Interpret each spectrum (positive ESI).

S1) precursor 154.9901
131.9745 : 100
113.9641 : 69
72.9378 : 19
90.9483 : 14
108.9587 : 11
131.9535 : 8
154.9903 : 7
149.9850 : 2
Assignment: Reads as inorganic or metal-containing ion. Confidence 0.80. Observed at 0.5 min.

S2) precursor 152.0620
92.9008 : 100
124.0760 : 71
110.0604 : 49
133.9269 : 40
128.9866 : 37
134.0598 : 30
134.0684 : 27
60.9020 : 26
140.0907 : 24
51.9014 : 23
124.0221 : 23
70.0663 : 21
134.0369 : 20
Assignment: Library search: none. No confident formula. Observed at 0.5 min.

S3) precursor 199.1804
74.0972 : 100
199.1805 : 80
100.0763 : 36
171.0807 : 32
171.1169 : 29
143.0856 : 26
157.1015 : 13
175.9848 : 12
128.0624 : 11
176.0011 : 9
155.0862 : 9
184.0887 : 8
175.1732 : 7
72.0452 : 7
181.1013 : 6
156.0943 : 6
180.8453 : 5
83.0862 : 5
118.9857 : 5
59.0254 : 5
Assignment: Ion C11H23N2O+, likely [M+H]+ of C11H22N2O; structure open. Confidence 0.83. Observed at 0.6 min.
Fragment ions: m/z 72.0452 C3H6NO+ | m/z 74.0972 C4H12N+ | m/z 83.0862 C6H11+ | m/z 100.0763 C5H10NO+ (C6H13N lost) | m/z 199.1805 precursor
Candidates for C11H22N2O [M+H]+, with the chance of each: 3-cyclohexyl-1,1-diethylurea, CCN(CC)C(=O)NC1CCCCC1 (0.10) | other (0.90)

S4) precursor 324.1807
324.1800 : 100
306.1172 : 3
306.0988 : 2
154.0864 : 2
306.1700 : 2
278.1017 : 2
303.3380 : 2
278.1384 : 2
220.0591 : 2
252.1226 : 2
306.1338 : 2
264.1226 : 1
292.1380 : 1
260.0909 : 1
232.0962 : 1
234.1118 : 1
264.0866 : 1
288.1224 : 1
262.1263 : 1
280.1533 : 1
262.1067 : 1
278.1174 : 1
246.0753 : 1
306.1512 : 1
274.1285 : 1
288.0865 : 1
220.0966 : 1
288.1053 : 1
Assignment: Best ion formula, uncertain: C17H26NO5+. Observed at 2.0 min.

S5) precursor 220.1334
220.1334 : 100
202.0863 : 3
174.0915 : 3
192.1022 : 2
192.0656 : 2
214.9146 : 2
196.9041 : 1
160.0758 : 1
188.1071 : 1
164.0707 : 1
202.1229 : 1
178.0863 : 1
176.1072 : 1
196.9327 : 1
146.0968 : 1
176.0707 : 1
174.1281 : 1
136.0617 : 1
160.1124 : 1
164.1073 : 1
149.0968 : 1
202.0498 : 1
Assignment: The ion is C13H18NO2+. Confidence 0.95. Observed at 2.9 min.
Fragment ions: m/z 146.0968 C10H12N+ (C3H6O2 lost) | m/z 149.0968 C10H13O+ (C3H5NO lost) | m/z 160.0758 C10H10NO+ (C3H8O lost) | m/z 160.1124 C11H14N+ (C2H4O2 lost) | m/z 164.0707 C9H10NO2+ (C4H8 lost) | m/z 164.1073 C10H14NO+ (C3H4O lost) | m/z 174.0915 C11H12NO+ (C2H6O lost) | m/z 174.1281 C12H16N+ (CH2O2 lost) | m/z 176.0707 C10H10NO2+ (C3H8 lost) | m/z 176.1072 C11H14NO+ (C2H4O lost) | m/z 178.0863 C10H12NO2+ (C3H6 lost) | m/z 188.1071 C12H14NO+ (CH4O lost) | m/z 192.1022 C11H14NO2+ (C2H4 lost) | m/z 202.1229 C13H16NO+ (H2O lost) | m/z 220.1334 precursor

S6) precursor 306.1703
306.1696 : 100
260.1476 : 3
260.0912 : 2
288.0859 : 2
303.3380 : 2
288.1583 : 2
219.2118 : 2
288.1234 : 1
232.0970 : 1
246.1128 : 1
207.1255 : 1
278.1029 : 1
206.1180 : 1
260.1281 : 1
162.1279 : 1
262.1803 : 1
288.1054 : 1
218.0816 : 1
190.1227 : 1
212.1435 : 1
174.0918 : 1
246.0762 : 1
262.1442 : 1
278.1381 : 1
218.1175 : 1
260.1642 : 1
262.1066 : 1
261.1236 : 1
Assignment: Best ion formula, uncertain: C17H24NO4+. A better scan would help confirm this. Observed at 3.5 min.

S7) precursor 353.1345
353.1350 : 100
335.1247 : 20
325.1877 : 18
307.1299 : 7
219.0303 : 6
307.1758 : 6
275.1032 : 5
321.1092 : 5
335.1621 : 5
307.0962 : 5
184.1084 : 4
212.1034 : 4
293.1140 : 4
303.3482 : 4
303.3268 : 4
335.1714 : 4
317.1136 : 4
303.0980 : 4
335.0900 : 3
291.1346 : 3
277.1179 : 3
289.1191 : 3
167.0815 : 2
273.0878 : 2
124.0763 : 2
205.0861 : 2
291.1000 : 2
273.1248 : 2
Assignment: Best ion formula, uncertain: C16H21N2O7+. Confidence 0.81. Observed at 3.5 min.
Fragment ions: m/z 124.0763 C7H10NO+ | m/z 167.0815 C8H11N2O2+ | m/z 205.0861 C12H13O3+ | m/z 219.0303 C11H7O5+ | m/z 273.0878 C14H13N2O4+ (C2H8O3 lost) | m/z 273.1248 C15H17N2O3+ (CH4O4 lost) | m/z 275.1032 C14H15N2O4+ (C2H6O3 lost) | m/z 289.1191 C15H17N2O4+ (CH2O2 + H2O lost) | m/z 291.1346 C15H19N2O4+ (CH2O3 lost) | m/z 293.1140 C14H17N2O5+ (C2H4O2 lost) | m/z 303.0980 C15H15N2O5+ (CH6O2 lost) | m/z 307.1299 C15H19N2O5+ (CH2O2 lost) | m/z 317.1136 C16H17N2O5+ (2 H2O lost) | m/z 321.1092 C15H17N2O6+ (CH4O lost) | m/z 335.1247 C16H19N2O6+ (H2O lost) | m/z 353.1350 precursor

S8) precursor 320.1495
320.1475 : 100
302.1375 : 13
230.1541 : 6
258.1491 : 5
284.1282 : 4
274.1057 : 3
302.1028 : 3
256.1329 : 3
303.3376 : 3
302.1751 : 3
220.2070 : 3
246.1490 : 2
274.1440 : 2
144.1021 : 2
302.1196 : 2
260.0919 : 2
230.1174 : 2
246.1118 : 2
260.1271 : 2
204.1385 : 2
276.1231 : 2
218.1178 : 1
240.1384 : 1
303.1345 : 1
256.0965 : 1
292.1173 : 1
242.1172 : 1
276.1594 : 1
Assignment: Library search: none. No confident formula. Neutral losses: 2 H2O to 284.1282, CO2 to 276.1594, CH2O2 to 274.1440, C2H2O3 to 246.1490. By mass alone: 144.1021 C7H14NO2+. Observed at 3.7 min.

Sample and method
Listed for the study as a whole: Synechococcus, environmental samples
Acquired on: Orbitrap QExactive HF
Study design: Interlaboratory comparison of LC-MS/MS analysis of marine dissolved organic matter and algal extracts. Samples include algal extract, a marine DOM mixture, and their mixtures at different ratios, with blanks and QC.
Preparation in this study: Solid-phase extracted DOM and algal extracts, reversed-phase LC, Orbitrap Q Exactive HF, positive mode MS2.
Material: marine DOM
Title: DOM Interlab-LCMS 2021 - lab15
